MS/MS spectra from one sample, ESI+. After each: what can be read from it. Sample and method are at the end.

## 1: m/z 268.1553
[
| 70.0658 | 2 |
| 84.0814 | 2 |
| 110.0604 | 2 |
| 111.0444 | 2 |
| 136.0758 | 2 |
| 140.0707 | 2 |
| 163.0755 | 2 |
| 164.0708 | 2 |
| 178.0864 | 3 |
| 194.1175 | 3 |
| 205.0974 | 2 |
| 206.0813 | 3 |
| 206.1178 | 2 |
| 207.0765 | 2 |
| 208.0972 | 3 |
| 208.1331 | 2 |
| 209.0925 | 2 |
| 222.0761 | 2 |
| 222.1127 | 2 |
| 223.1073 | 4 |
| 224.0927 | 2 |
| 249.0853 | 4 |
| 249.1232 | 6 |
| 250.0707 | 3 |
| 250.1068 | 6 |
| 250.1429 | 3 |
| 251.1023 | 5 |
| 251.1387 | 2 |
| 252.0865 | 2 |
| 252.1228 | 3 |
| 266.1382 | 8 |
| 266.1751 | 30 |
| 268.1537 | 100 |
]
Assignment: Tentative composition C14H22NO4+. tR 2.2 min.

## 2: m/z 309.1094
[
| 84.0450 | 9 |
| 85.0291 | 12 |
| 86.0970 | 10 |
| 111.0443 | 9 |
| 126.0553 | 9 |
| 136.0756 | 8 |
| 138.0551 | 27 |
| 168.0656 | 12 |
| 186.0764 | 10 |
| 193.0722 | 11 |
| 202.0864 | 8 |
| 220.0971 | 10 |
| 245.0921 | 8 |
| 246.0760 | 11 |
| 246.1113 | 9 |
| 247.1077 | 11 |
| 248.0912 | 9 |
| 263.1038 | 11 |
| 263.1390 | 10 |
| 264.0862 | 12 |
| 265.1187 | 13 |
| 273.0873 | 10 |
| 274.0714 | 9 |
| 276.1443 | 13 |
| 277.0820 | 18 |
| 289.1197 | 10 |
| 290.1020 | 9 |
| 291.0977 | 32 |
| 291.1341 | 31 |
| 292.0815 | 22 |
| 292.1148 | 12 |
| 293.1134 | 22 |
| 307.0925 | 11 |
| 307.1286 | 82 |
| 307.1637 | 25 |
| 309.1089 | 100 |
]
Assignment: Tentative composition C14H17N2O6+. This scan alone may not settle the call. tR 2.1 min.
Fragment ions: 84.0450 = C4H6NO+ | 85.0291 = C4H5O2+ | 86.0970 = C5H12N+ | 111.0443 = C6H7O2+ (loss of C8H10N2O4) | 126.0553 = C6H8NO2+ (loss of C8H9NO4) | 136.0756 = C8H10NO+ (loss of C6H7NO5) | 138.0551 = C7H8NO2+ (loss of C7H9NO4) | 168.0656 = C8H10NO3+ (loss of C6H7NO3) | 186.0764 = C8H12NO4+ (loss of C6H5NO2) | 193.0722 = C7H13O6+ (loss of C7H4N2) | 202.0864 = C12H12NO2+ (loss of C2H5NO4) | 220.0971 = C12H14NO3+ (loss of C2H3NO3) | 245.0921 = C13H13N2O3+ (loss of CH2O2 + H2O) | 246.0760 = C13H12NO4+ (loss of CH5NO2) | 247.1077 = C13H15N2O3+ (loss of CH2O3) | 263.1038 = C13H15N2O4+ (loss of CH2O2) | 264.0862 = C13H14NO5+ (loss of CH3NO) | 265.1187 = C13H17N2O4+ (loss of CO2) | 273.0873 = C14H13N2O4+ (loss of 2 H2O) | 274.0714 = C14H12NO5+ (loss of H2O + NH3) | 277.0820 = C13H13N2O5+ (loss of CH4O) | 291.0977 = C14H15N2O5+ (loss of H2O) | 292.0815 = C14H14NO6+ (loss of NH3) | 309.1089 = C14H17N2O6+ (precursor)
Ranked candidates for C14H16N2O6 [M+H]+: Indicaxanthin, O=C([O-])C1=CC(=CC=[N+]2CCCC2C(=O)O)CC(C(=O)O)N1 32% | something else 68%

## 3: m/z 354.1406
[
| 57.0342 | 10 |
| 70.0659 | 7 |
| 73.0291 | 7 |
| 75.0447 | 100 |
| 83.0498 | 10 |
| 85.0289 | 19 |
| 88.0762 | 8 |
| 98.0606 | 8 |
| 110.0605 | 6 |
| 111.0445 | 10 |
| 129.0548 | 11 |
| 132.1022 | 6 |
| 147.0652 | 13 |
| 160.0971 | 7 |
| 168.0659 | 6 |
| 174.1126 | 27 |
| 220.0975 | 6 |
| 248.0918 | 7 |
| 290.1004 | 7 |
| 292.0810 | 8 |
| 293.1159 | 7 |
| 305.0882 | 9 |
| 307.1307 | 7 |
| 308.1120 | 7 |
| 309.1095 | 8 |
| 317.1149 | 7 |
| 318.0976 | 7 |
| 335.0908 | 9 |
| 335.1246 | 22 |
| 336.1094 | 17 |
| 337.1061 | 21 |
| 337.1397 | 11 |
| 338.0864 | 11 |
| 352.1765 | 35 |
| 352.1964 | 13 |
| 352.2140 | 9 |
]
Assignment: Tentative composition C13H24NO10+. tR 2.2 min.
Fragment ions: 57.0342 = C3H5O+ | 73.0291 = C3H5O2+ | 75.0447 = C3H7O2+ | 83.0498 = C5H7O+ | 85.0289 = C4H5O2+ | 111.0445 = C6H7O2+ | 129.0548 = C6H9O3+ | 147.0652 = C6H11O4+ | 160.0971 = C7H14NO3+ (loss of C6H10O7) | 168.0659 = C8H10NO3+ (loss of C5H14O7) | 174.1126 = C8H16NO3+ (loss of C5H8O7) | 220.0975 = C12H14NO3+ (loss of CH10O7) | 305.0882 = C12H17O9+ (loss of CH7NO)

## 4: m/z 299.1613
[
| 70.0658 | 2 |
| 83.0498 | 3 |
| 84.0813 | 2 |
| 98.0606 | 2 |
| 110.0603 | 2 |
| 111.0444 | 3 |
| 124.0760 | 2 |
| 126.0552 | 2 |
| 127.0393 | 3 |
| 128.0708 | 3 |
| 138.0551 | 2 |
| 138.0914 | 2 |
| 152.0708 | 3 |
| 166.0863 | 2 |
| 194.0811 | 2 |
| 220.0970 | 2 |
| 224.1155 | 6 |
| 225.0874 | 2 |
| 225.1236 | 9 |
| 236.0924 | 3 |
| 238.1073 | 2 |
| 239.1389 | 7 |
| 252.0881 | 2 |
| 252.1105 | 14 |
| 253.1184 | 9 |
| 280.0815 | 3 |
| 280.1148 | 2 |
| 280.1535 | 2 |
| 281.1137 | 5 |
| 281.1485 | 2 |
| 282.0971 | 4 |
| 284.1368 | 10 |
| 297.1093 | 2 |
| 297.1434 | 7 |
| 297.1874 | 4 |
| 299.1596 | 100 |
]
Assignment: Tentative composition C14H23N2O5+. tR 2.2 min.
Fragment ions: 70.0658 = C4H8N+ | 83.0498 = C5H7O+ | 84.0813 = C5H10N+ | 98.0606 = C5H8NO+ | 110.0603 = C6H8NO+ (loss of C8H15NO4) | 111.0444 = C6H7O2+ (loss of C8H16N2O3) | 124.0760 = C7H10NO+ (loss of C7H13NO4) | 126.0552 = C6H8NO2+ (loss of C8H15NO3) | 127.0393 = C6H7O3+ (loss of C8H16N2O2) | 128.0708 = C6H10NO2+ (loss of C8H13NO3) | 138.0551 = C7H8NO2+ (loss of C7H15NO3) | 138.0914 = C8H12NO+ (loss of C6H11NO4) | 152.0708 = C8H10NO2+ (loss of C6H13NO3) | 166.0863 = C9H12NO2+ (loss of C5H11NO3) | 194.0811 = C10H12NO3+ (loss of C4H11NO2) | 220.0970 = C12H14NO3+ (loss of C2H9NO2) | 224.1155 = C11H16N2O3+• | 225.0874 = C10H13N2O4+ (loss of C4H10O) | 225.1236 = C11H17N2O3+ (loss of C3H6O2) | 236.0924 = C12H14NO4+ (loss of C2H9NO) | 238.1073 = C12H16NO4+ (loss of C2H7NO) | 239.1389 = C12H19N2O3+ (loss of C2H4O2) | 252.1105 = C12H16N2O4+• | 253.1184 = C12H17N2O4+ (loss of C2H6O) | 284.1368 = C13H20N2O5+• | 299.1596 = C14H23N2O5+ (precursor)

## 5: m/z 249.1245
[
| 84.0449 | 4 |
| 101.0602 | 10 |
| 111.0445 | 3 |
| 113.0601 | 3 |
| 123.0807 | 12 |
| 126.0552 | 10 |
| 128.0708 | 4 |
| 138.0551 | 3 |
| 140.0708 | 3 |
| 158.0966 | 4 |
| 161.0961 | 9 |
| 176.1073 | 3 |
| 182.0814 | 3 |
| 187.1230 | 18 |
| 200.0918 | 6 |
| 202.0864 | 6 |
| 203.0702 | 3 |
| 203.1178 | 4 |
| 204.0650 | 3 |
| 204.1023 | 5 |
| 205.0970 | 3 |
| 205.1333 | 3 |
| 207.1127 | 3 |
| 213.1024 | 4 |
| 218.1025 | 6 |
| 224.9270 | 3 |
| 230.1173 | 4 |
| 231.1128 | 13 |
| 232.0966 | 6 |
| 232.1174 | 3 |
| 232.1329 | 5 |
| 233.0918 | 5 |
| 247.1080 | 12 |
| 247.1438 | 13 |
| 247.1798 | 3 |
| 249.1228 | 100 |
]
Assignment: Tentative composition C13H17N2O3+. tR 2.3 min.
Fragment ions: 84.0449 = C4H6NO+ (loss of C9H11NO2) | 101.0602 = C5H9O2+ (loss of C8H8N2O) | 111.0445 = C6H7O2+ (loss of C7H10N2O) | 113.0601 = C6H9O2+ (loss of C7H8N2O) | 123.0807 = C8H11O+ (loss of C5H6N2O2) | 126.0552 = C6H8NO2+ (loss of C7H9NO) | 128.0708 = C6H10NO2+ (loss of C7H7NO) | 138.0551 = C7H8NO2+ (loss of C6H9NO) | 140.0708 = C7H10NO2+ (loss of C6H7NO) | 158.0966 = C11H12N+ (loss of C2H5NO3) | 161.0961 = C11H13O+ (loss of C2H4N2O2) | 176.1073 = C11H14NO+ (loss of C2H3NO2) | 182.0814 = C9H12NO3+ (loss of C4H5N) | 187.1230 = C12H15N2+ (loss of CH2O3) | 202.0864 = C12H12NO2+ (loss of CH5NO) | 203.0702 = C12H11O3+ (loss of CH6N2) | 203.1178 = C12H15N2O+ (loss of CH2O2) | 204.1023 = C12H14NO2+ (loss of CH3NO) | 205.0970 = C11H13N2O2+ (loss of C2H4O) | 205.1333 = C12H17N2O+ (loss of CO2) | 207.1127 = C11H15N2O2+ (loss of C2H2O) | 213.1024 = C13H13N2O+ (loss of 2 H2O) | 231.1128 = C13H15N2O2+ (loss of H2O) | 232.0966 = C13H14NO3+ (loss of NH3) | 233.0918 = C12H13N2O3+ (loss of CH4) | 249.1228 = C13H17N2O3+ (precursor)

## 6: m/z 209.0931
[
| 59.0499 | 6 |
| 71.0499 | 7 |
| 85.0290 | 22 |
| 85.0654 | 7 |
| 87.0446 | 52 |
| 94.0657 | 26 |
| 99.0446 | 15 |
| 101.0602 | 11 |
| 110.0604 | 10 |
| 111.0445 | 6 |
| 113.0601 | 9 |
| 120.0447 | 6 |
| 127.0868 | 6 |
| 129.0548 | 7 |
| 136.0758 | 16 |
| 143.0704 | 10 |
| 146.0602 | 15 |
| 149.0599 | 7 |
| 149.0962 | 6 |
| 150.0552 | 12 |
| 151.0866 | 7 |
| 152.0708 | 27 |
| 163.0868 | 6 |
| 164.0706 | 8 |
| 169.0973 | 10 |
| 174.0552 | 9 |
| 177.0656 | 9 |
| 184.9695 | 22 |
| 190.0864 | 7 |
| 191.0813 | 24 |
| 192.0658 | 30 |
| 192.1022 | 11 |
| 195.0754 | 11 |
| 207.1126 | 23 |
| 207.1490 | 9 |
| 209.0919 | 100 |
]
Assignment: Likely Kynurenine, Nc1ccccc1C(=O)CC(N)C(=O)O (C10H12N2O3, [M+H]+). tR 2.2 min.
Fragment ions: 59.0499 = C3H7O+ (loss of C7H6N2O2) | 71.0499 = C4H7O+ (loss of C6H6N2O2) | 85.0290 = C4H5O2+ (loss of C6H8N2O) | 85.0654 = C5H9O+ (loss of C5H4N2O2) | 87.0446 = C4H7O2+ (loss of C6H6N2O) | 94.0657 = C6H8N+ (piece *c1ccccc1N) | 99.0446 = C5H7O2+ (loss of C5H6N2O) | 101.0602 = C5H9O2+ (loss of C5H4N2O) | 110.0604 = C6H8NO+ (loss of C4H5NO2) | 111.0445 = C6H7O2+ (loss of C4H6N2O) | 113.0601 = C6H9O2+ (loss of C4H4N2O) | 120.0447 = C7H6NO+ (piece *C(=O)c1ccccc1N) | 127.0868 = C6H11N2O+ (loss of C4H2O2) | 129.0548 = C6H9O3+ (loss of C4H4N2) | 136.0758 = C8H10NO+ (piece *CC(=O)c1ccccc1N) | 143.0704 = C7H11O3+ (loss of C3H2N2) | 146.0602 = C9H8NO+ (loss of CH5NO2) | 149.0599 = C9H9O2+ (loss of CH4N2O) | 150.0552 = C8H8NO2+ (loss of C2H5NO) | 151.0866 = C8H11N2O+ (loss of C2H2O2) | 152.0708 = C8H10NO2+ (loss of C2H3NO) | 163.0868 = C9H11N2O+ (loss of CH2O2) | 164.0706 = C9H10NO2+ (loss of CH3NO) | 174.0552 = C10H8NO2+ (loss of H2O + NH3) | 177.0656 = C9H9N2O2+ (loss of CH4O) | 191.0813 = C10H11N2O2+ (loss of H2O) | 192.0658 = C10H10NO3+ (loss of NH3) | 209.0919 = C10H13N2O3+ (precursor)
Ranked candidates for C10H12N2O3 [M+H]+: Kynurenine, Nc1ccccc1C(=O)CC(N)C(=O)O 79% | something else 21%

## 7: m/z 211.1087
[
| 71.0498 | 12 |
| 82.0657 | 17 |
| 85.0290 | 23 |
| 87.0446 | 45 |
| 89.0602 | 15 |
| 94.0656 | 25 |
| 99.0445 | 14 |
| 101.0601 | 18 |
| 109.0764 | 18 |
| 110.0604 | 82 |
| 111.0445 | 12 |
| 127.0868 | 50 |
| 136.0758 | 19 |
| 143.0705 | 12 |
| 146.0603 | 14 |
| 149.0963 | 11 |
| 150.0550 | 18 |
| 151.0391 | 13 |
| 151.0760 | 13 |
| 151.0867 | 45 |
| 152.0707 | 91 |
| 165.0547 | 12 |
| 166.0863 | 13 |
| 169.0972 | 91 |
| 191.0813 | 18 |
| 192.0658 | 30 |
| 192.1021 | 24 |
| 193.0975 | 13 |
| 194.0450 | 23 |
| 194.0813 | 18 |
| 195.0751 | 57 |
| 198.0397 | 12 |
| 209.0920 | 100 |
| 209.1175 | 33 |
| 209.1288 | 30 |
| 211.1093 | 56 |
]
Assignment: The ion is C10H15N2O3+. tR 2.2 min.
Fragment ions: 71.0498 = C4H7O+ (loss of C6H8N2O2) | 82.0657 = C5H8N+ (loss of C5H7NO3) | 85.0290 = C4H5O2+ (loss of C6H10N2O) | 87.0446 = C4H7O2+ (loss of C6H8N2O) | 89.0602 = C4H9O2+ (loss of C6H6N2O) | 94.0656 = C6H8N+ (loss of C4H7NO3) | 99.0445 = C5H7O2+ (loss of C5H8N2O) | 101.0601 = C5H9O2+ (loss of C5H6N2O) | 109.0764 = C6H9N2+ (loss of C4H6O3) | 110.0604 = C6H8NO+ (loss of C4H7NO2) | 111.0445 = C6H7O2+ (loss of C4H8N2O) | 127.0868 = C6H11N2O+ (loss of C4H4O2) | 136.0758 = C8H10NO+ (loss of C2H5NO2) | 143.0705 = C7H11O3+ (loss of C3H4N2) | 146.0603 = C9H8NO+ (loss of CH7NO2) | 150.0550 = C8H8NO2+ (loss of C2H7NO) | 151.0391 = C8H7O3+ (loss of C2H8N2) | 151.0760 = C9H11O2+ (loss of CH4N2O) | 151.0867 = C8H11N2O+ (loss of C2H4O2) | 152.0707 = C8H10NO2+ (loss of C2H5NO) | 165.0547 = C9H9O3+ (loss of CH6N2) | 166.0863 = C9H12NO2+ (loss of CH3NO) | 169.0972 = C8H13N2O2+ (loss of C2H2O) | 193.0975 = C10H13N2O2+ (loss of H2O) | 194.0813 = C10H12NO3+ (loss of NH3) | 211.1093 = C10H15N2O3+ (precursor)

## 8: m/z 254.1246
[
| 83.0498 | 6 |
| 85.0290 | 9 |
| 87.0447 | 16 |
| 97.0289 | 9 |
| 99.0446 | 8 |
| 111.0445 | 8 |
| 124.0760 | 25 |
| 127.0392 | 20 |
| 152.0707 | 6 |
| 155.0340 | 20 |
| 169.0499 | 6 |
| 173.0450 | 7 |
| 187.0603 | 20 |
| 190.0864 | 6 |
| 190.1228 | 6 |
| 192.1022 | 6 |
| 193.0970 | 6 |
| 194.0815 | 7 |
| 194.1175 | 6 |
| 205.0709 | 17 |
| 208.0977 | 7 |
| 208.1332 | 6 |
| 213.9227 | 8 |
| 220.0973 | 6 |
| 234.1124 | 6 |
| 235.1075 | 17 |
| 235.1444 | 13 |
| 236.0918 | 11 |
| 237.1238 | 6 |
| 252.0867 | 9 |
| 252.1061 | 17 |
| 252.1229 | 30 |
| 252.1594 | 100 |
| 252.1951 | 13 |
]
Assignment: Tentative composition C9H20NO7+. This ion alone may not settle the call. tR 2.1 min.

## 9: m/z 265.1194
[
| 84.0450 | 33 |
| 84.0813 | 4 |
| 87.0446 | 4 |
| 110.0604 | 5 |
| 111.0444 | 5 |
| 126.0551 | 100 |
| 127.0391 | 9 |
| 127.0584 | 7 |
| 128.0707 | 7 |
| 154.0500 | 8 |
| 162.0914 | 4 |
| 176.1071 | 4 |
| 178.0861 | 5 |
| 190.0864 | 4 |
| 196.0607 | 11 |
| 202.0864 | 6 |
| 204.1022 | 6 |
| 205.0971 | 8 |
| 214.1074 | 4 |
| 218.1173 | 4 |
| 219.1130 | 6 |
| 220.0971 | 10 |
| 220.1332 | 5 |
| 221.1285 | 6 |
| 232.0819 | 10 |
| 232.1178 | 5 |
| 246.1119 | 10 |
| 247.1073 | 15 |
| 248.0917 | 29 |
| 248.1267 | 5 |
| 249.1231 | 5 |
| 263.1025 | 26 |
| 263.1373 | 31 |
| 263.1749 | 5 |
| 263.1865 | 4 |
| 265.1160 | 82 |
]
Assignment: Mass differences fit NH3 to 248.0917. Fragments with one fitting formula: 84.0450 C4H6NO+. tR 2.2 min.

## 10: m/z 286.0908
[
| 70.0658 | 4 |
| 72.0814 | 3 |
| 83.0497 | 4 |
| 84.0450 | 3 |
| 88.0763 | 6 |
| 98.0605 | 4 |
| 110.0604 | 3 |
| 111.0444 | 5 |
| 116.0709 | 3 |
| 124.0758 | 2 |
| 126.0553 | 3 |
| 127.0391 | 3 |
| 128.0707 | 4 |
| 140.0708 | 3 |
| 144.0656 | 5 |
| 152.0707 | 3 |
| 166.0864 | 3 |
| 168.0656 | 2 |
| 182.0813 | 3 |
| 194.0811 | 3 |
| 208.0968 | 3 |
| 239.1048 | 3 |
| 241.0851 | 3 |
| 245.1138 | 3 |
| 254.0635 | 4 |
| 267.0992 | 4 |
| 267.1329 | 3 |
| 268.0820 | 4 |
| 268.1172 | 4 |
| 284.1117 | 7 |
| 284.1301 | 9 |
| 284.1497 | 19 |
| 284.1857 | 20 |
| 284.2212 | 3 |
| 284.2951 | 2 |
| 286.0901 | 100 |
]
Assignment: The ion is C10H17NNaO7+. This ion alone may not settle the call. tR 2.2 min.

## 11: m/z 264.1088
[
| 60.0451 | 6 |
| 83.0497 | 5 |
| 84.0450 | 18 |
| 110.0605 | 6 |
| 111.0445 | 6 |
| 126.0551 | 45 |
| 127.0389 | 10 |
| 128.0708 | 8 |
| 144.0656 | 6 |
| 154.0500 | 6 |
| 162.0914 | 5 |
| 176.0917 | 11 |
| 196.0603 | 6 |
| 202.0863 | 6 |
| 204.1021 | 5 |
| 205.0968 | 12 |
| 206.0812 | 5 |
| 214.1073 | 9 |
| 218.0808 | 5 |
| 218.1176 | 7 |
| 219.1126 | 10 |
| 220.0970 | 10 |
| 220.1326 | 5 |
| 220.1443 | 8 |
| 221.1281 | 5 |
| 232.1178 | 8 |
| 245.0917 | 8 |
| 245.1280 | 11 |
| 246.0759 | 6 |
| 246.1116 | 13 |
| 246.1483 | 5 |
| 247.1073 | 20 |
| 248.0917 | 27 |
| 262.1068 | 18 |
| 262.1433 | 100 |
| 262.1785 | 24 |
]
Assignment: Mass differences fit C6H12O6 to 84.0450. Fragments with one fitting formula: 144.0656 C6H10NO3+, 111.0445 C6H7O2+, 110.0605 C6H8NO+, 84.0450 C4H6NO+, 83.0497 C5H7O+, 60.0451 C2H6NO+. tR 2.3 min.

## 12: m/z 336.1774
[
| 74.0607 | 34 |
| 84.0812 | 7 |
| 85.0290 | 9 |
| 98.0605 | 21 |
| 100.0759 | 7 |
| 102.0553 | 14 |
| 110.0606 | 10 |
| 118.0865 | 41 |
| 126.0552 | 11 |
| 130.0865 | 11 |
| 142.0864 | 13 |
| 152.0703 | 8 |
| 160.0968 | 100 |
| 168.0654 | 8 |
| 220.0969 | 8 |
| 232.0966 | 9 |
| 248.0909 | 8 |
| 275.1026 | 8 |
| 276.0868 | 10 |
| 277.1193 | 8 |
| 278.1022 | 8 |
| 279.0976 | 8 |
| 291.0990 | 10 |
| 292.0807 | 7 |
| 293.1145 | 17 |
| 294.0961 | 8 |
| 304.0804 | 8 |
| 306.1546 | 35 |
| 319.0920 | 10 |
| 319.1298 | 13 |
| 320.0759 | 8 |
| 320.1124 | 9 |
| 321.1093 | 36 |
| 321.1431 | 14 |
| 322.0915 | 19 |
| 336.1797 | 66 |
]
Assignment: Fragments with one fitting formula: 118.0865 C5H12NO2+, 110.0606 C6H8NO+, 102.0553 C4H8NO2+, 98.0605 C5H8NO+, 85.0290 C4H5O2+, 84.0812 C5H10N+, 74.0607 C3H8NO+. tR 2.2 min.

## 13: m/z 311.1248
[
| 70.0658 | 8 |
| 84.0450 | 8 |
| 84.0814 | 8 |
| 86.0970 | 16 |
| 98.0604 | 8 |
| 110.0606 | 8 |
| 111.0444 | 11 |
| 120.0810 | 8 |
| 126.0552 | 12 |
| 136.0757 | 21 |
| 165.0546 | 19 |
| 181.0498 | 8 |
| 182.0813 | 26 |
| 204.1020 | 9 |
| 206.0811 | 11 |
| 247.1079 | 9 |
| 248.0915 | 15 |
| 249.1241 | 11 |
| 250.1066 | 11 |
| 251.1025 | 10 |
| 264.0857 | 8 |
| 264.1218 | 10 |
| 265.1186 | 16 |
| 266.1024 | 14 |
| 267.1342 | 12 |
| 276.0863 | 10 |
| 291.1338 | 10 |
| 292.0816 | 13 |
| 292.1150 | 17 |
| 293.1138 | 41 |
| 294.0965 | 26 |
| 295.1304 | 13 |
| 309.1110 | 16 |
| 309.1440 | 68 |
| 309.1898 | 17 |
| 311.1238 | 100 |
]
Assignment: C14H19N2O6+; most likely C14H18N2O6 as [M+H]+. No structure assigned. tR 2.3 min.
Fragment ions: 70.0658 = C4H8N+ | 84.0450 = C4H6NO+ | 84.0814 = C5H10N+ | 86.0970 = C5H12N+ | 98.0604 = C5H8NO+ | 110.0606 = C6H8NO+ | 111.0444 = C6H7O2+ | 120.0810 = C8H10N+ (loss of C6H9NO6) | 126.0552 = C6H8NO2+ (loss of C8H11NO4) | 136.0757 = C8H10NO+ (loss of C6H9NO5) | 165.0546 = C9H9O3+ (loss of C5H10N2O3) | 181.0498 = C9H9O4+ (loss of C5H10N2O2) | 182.0813 = C9H12NO3+ (loss of C5H7NO3) | 204.1020 = C12H14NO2+ (loss of C2H5NO4) | 206.0811 = C11H12NO3+ (loss of C3H7NO3) | 247.1079 = C13H15N2O3+ (loss of CH2O2 + H2O) | 248.0915 = C13H14NO4+ (loss of CH5NO2) | 249.1241 = C13H17N2O3+ (loss of CH2O3) | 251.1025 = C12H15N2O4+ (loss of C2H4O2) | 265.1186 = C13H17N2O4+ (loss of CH2O2) | 266.1024 = C13H16NO5+ (loss of CH3NO) | 267.1342 = C13H19N2O4+ (loss of CO2) | 276.0863 = C14H14NO5+ (loss of H2O + NH3) | 293.1138 = C14H17N2O5+ (loss of H2O) | 311.1238 = C14H19N2O6+ (precursor)
Ranked candidates for C14H18N2O6 [M+H]+: Glutamyltyrosine, NC(CCC(=O)NC(Cc1ccc(O)cc1)C(=O)O)C(=O)O 21% | alpha-Glutamyl-Tyrosine, NC(CCC(=O)O)C(=O)NC(Cc1ccc(O)cc1)C(=O)O 9% | something else 70%

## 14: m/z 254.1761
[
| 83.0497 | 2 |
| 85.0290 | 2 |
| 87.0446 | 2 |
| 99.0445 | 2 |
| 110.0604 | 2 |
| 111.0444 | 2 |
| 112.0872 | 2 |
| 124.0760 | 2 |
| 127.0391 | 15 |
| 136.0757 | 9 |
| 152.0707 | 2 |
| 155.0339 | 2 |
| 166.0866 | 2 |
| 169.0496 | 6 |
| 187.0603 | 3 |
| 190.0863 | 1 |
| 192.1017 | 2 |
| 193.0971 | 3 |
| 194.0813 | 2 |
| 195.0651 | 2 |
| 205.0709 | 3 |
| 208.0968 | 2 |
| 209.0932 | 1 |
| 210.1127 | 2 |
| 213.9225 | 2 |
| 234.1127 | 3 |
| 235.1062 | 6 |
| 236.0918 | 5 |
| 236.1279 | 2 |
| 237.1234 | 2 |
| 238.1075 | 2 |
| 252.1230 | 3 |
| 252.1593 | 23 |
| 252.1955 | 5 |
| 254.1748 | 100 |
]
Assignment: Tentative composition C14H24NO3+. tR 2.3 min.

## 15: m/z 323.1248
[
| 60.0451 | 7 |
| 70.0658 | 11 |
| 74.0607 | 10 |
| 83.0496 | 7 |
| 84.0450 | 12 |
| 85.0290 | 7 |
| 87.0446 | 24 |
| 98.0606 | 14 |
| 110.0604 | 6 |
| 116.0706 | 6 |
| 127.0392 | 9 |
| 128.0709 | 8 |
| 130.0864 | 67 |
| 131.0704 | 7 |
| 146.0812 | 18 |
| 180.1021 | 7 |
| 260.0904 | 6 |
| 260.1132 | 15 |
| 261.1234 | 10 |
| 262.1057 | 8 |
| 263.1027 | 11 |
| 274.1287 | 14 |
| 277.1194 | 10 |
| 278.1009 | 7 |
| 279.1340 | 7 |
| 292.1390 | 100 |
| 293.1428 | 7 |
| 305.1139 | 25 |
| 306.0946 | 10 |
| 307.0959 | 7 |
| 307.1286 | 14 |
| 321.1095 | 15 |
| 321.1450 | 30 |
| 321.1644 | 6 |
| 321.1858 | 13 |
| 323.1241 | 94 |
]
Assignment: Tentative composition C15H19N2O6+. This scan alone may not settle the call. tR 2.2 min.

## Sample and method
Listed for the study as a whole: Synechococcus, environmental samples
MS platform: Q Exactive HF-X
Preparation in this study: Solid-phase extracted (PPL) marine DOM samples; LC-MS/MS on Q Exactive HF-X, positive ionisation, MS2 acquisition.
Method: positive mode, MS2, Q Exactive HF-X
Study: DOM Interlab-LCMS 2021 - lab 18
MassIVE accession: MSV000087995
